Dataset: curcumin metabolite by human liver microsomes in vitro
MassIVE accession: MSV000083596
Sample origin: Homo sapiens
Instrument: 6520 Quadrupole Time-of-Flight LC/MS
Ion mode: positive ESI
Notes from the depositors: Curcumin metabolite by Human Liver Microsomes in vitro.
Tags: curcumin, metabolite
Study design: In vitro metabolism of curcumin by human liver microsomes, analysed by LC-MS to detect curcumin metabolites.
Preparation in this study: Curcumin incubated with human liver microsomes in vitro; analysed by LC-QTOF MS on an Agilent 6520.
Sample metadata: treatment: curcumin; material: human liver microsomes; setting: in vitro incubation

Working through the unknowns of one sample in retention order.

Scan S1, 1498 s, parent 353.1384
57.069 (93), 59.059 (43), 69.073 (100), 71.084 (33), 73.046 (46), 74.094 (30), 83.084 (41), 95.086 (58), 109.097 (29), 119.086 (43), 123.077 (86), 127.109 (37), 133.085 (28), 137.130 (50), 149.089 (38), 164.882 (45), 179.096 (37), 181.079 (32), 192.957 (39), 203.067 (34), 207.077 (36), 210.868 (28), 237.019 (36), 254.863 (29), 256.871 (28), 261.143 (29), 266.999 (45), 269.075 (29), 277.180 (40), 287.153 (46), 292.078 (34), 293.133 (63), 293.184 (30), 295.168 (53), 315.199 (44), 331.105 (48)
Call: Small ions: 95.086 C7H11+, 57.069 C4H9+.

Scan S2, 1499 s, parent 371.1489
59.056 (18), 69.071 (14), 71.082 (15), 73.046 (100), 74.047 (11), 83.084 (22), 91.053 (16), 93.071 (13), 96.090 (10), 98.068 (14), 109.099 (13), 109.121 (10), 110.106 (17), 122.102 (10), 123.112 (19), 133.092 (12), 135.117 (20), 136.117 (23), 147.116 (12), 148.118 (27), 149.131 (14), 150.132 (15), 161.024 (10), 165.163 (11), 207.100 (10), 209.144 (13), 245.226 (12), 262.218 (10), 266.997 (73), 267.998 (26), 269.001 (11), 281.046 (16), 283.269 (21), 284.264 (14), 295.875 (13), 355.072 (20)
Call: Small ions: 165.163 C12H21+, 149.131 C11H17+, 147.116 C11H15+, 135.117 C10H15+, 83.084 C6H11+.

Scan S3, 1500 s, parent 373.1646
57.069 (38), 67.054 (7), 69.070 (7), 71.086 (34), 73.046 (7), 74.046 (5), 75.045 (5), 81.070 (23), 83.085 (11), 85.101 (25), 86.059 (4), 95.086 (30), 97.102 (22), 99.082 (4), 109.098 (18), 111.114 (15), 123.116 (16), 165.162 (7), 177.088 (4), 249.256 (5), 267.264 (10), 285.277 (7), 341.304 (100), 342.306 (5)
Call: Tentative composition C19H26NaO6+. This spectrum alone may not be enough to confirm it.

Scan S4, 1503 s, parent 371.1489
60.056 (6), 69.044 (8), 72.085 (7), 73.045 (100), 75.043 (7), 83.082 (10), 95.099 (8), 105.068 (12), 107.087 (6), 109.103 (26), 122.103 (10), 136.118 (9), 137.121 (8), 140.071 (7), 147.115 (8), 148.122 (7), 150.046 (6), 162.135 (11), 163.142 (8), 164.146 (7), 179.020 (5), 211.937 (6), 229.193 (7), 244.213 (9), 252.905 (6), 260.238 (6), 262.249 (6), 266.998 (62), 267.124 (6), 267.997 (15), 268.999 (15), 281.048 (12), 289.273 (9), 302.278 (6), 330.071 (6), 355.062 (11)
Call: Small ions: 140.071 C7H10NO2+, 75.043 C3H7O2+, 69.044 C3H5N2+.

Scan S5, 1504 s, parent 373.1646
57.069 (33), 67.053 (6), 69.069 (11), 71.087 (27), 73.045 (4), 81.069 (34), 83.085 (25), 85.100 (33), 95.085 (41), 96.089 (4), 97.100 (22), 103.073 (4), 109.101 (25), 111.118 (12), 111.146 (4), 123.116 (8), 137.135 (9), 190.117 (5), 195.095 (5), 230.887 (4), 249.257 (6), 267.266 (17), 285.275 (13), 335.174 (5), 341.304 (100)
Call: Small ions: 123.116 C9H15+, 109.101 C8H13+, 97.100 C7H13+, 95.085 C7H11+, 83.085 C6H11+, 81.069 C6H9+, 69.069 C5H9+.

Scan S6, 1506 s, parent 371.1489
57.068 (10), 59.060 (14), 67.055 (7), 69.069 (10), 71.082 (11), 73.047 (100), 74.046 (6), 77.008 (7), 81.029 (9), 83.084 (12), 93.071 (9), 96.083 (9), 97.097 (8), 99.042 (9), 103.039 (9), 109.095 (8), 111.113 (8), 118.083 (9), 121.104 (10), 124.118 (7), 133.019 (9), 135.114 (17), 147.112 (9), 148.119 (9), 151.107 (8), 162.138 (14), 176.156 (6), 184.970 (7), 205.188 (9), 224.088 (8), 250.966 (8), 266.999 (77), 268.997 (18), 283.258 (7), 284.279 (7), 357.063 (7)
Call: Small ions: 151.107 C5H15N2O3+, 147.112 C6H15N2O2+, 103.039 C4H7O3+, 69.069 C5H9+, 67.055 C5H7+, 59.060 C2H7N2+.

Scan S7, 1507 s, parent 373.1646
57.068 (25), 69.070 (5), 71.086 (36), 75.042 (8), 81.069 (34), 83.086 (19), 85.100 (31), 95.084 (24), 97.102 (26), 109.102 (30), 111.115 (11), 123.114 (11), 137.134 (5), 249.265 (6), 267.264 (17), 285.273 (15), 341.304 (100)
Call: Small ions: 109.102 C8H13+, 85.100 C6H13+, 81.069 C6H9+, 71.086 C5H11+.

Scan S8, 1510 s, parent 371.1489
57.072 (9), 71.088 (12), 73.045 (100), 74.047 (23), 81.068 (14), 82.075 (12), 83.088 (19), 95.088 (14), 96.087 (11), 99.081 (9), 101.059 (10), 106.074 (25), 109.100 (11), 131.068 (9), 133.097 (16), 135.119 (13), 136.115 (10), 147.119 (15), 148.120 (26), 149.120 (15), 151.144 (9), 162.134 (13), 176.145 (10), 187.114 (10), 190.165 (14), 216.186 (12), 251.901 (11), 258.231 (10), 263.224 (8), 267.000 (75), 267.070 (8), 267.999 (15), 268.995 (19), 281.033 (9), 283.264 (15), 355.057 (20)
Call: Small ions: 133.097 C5H13N2O2+, 109.100 C8H13+, 99.081 C6H11O+.

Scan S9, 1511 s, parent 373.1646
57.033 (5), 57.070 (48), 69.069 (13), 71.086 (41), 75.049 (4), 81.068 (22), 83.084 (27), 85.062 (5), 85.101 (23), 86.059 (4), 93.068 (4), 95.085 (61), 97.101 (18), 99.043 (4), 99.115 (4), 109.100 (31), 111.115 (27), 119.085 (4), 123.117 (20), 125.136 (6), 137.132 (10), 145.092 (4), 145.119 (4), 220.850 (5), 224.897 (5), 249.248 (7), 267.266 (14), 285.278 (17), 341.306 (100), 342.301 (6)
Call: Small ions: 137.132 C10H17+, 123.117 C9H15+, 97.101 C7H13+, 95.085 C7H11+, 85.101 C6H13+, 71.086 C5H11+, 69.069 C5H9+, 57.070 C4H9+.

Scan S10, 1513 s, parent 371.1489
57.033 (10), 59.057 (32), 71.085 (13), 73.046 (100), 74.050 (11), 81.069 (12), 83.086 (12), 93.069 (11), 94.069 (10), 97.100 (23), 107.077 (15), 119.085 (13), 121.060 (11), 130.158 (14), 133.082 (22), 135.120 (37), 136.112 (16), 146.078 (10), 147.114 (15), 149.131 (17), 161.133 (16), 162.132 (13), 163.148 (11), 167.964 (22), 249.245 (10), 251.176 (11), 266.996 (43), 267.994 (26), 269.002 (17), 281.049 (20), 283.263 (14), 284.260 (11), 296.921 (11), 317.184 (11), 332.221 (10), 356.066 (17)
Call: Small ions: 163.148 C12H19+, 161.133 C12H17+, 136.112 C9H14N+, 130.158 C8H20N+, 119.085 C9H11+, 93.069 C7H9+, 83.086 C6H11+, 71.085 C5H11+, 57.033 C3H5O+.

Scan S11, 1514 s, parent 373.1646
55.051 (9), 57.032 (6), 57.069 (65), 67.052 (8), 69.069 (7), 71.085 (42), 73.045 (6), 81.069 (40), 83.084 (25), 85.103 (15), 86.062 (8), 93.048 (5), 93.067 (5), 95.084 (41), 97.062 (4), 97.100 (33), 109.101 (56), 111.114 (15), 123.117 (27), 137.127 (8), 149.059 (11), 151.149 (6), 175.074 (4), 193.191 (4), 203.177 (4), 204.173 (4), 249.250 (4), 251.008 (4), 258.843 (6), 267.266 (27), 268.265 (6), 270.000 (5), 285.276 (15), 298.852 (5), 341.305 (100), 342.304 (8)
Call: Small ions: 123.117 C9H15+, 109.101 C8H13+, 97.100 C7H13+, 83.084 C6H11+, 81.069 C6H9+, 71.085 C5H11+, 69.069 C5H9+, 57.069 C4H9+.

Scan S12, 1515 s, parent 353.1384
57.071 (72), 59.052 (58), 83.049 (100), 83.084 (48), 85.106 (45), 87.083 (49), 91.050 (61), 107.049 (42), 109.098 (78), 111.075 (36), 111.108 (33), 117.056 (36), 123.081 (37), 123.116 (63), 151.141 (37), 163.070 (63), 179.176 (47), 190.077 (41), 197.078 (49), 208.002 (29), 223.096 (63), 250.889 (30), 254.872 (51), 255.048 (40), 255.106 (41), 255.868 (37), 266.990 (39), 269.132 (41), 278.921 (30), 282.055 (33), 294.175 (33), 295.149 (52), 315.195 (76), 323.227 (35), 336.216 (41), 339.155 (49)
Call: Tentative composition C21H21O5+. Much of the strong signal is not assigned to this ion.

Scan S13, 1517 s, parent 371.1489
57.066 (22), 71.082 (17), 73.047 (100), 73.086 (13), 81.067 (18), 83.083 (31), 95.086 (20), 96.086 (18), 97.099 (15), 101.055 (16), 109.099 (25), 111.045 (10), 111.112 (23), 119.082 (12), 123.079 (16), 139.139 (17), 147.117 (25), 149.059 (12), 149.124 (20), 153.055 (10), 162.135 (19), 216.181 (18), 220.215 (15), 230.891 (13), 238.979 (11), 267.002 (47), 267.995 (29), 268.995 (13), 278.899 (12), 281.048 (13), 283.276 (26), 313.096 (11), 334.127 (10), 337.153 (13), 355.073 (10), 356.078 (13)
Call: Small ions: 153.055 C8H9O3+, 147.117 C11H15+, 111.045 C6H7O2+, 95.086 C7H11+.

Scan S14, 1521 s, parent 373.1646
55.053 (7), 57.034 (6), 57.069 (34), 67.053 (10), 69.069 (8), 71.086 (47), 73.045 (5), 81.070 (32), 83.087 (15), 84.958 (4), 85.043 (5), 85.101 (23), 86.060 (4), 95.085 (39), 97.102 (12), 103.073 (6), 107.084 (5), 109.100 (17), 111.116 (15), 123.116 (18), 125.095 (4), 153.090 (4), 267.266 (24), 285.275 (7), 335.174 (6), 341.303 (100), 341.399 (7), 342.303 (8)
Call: Small ions: 123.116 C9H15+, 111.116 C8H15+, 97.102 C7H13+, 95.085 C7H11+, 85.101 C6H13+, 81.070 C6H9+, 71.086 C5H11+, 69.069 C5H9+, 57.069 C4H9+, 57.034 C3H5O+.

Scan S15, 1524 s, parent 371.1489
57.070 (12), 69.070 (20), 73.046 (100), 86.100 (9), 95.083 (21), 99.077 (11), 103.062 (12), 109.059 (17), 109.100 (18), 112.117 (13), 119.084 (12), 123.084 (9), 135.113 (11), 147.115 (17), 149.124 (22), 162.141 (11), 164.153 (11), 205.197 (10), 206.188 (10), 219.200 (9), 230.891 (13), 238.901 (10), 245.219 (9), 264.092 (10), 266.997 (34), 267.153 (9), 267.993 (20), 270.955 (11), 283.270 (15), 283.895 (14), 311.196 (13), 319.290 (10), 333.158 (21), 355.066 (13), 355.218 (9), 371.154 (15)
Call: Small ions: 109.100 C8H13+, 69.070 C5H9+, 57.070 C4H9+.

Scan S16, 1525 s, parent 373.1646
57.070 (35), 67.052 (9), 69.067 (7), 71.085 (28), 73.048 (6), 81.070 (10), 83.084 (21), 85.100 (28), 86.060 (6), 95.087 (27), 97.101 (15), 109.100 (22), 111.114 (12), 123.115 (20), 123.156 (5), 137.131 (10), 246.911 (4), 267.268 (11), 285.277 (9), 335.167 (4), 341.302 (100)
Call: Small ions: 137.131 C10H17+, 97.101 C7H13+, 86.060 C4H8NO+, 85.100 C6H13+, 81.070 C6H9+, 71.085 C5H11+, 57.070 C4H9+.
